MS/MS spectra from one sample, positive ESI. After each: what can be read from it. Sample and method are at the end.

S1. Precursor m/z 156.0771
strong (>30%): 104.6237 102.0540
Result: Best ion formula, uncertain: C6H10N3O2+. A better scan would help confirm this. Much of the strong signal is not assigned to this ion. tR 8.6 min. CE 15.

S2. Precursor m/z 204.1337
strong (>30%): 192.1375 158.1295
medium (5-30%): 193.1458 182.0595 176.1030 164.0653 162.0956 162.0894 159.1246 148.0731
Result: Composition C8H18N3O3+; not identified further. A better scan would help confirm this. Much of the strong signal is not assigned to this ion. tR 8.6 min. CE 15.

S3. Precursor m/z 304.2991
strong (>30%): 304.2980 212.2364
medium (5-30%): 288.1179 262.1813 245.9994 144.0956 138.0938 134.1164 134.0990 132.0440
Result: Tentatively Benzododecinium, CCCCCCCCCCCC[N+](C)(C)Cc1ccccc1 or a related isomer (C21H38N, [M]+). Estimated probability 0.57. tR 8.7 min. CE 15.
Peak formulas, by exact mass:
212.2364 C14H30N+ (loss of C7H8)
304.2980 C21H38N+ (precursor)
Possible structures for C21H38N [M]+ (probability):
Benzododecinium, CCCCCCCCCCCC[N+](C)(C)Cc1ccccc1, p=0.57
not listed, p=0.43

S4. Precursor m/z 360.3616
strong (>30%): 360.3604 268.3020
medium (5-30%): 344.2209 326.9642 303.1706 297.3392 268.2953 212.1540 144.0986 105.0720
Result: Composition C25H46N+; not identified further. Much of the strong signal is not assigned to this ion. The spectrum may be mixed. tR 8.7 min. CE 15.

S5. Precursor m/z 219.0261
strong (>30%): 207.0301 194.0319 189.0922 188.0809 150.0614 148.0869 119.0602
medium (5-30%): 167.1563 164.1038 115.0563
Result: Unknown. tR 8.7 min. CE 15.

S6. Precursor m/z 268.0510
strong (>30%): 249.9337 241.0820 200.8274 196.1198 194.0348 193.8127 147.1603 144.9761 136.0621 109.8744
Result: Best ion formula, uncertain: C9H15KN3O2S+. This ion alone may not settle the call. Much of the strong signal is not assigned to this ion. tR 8.7 min. CE 15.

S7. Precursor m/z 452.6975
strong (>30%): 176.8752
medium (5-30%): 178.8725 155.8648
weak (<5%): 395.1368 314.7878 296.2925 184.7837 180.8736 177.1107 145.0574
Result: Reads as inorganic or metal-containing ion. A better scan would help confirm this. Estimated probability 0.78. tR 8.9 min. CE 15.

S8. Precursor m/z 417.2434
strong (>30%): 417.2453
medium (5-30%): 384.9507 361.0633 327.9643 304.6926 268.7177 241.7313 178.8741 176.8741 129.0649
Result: Composition C17H33N6O6+; not identified further. A better scan would help confirm this. Much of the strong signal is not assigned to this ion. tR 9.2 min. CE 15.

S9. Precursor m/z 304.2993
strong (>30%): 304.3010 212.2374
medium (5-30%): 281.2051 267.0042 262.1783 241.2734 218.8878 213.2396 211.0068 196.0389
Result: Tentatively Benzododecinium, CCCCCCCCCCCC[N+](C)(C)Cc1ccccc1 or a related isomer (C21H38N, [M]+). tR 9.3 min. CE 15.

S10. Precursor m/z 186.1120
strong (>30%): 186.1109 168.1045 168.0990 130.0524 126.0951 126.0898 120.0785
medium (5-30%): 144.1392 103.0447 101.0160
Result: Best ion formula, uncertain: C9H16NO3+. tR 9.3 min. CE 15.

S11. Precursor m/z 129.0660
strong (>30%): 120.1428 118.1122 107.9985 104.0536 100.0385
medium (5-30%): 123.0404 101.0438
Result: Best ion formula, uncertain: C5H9N2O2+. Much of the strong signal is not assigned to this ion. tR 9.4 min. CE 15.

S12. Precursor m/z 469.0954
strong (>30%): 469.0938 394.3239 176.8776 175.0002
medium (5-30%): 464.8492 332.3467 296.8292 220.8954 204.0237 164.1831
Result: Reads as inorganic or metal-containing ion. A better scan would help confirm this. Estimated probability 0.77. tR 9.4 min. CE 15.

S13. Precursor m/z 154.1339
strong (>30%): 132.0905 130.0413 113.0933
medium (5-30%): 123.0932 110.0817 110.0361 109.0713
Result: Best ion formula, uncertain: C8H16N3+. A better scan would help confirm this. Much of the strong signal is not assigned to this ion. tR 9.4 min. CE 15.

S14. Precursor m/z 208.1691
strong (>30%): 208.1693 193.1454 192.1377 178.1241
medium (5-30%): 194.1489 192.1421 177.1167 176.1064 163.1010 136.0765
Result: Best ion formula, uncertain: C13H22NO+. Estimated probability 0.57. tR 9.5 min. CE 15.
Peak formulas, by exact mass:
136.0765 C8H10NO+ (loss of C5H12)
178.1241 C11H16NO+ (loss of C2H6)
192.1377 C12H18NO+ (loss of CH4)
193.1454 C12H19NO+•
208.1693 C13H22NO+ (precursor)
Possible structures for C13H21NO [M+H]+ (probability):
CC(C)(C)c1ccc(O)c(C(C)(C)C)n1 (in silico), p=0.13
not listed, p=0.87

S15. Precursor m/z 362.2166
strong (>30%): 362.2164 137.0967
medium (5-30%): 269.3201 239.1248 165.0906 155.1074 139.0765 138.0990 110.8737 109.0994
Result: Low-mass fragments fit 155.1074 C9H15O2+. tR 9.5 min. CE 15.

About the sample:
Mass spectrometer: Waters SYNAPT G2-S
